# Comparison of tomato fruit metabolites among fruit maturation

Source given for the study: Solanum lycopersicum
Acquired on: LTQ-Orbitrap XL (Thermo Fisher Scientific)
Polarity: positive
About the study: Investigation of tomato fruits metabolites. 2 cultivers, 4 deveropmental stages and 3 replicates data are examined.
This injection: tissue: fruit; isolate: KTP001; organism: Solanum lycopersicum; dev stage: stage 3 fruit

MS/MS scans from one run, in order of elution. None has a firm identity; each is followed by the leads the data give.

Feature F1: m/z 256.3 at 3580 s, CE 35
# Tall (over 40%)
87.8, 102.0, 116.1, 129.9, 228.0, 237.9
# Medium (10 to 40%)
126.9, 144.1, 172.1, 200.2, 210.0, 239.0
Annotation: Ion formula probably C16H34NO+. This spectrum alone may not be enough to confirm it.

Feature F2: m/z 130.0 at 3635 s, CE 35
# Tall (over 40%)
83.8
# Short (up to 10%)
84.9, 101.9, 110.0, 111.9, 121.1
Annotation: Ion formula probably C5H8NO3+. This spectrum alone may not be enough to confirm it.

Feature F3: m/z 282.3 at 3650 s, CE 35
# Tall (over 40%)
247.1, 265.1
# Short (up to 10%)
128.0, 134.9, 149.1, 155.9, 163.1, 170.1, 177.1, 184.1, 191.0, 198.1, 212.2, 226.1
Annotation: Ion formula probably C18H36NO+. This spectrum alone may not be enough to confirm it.
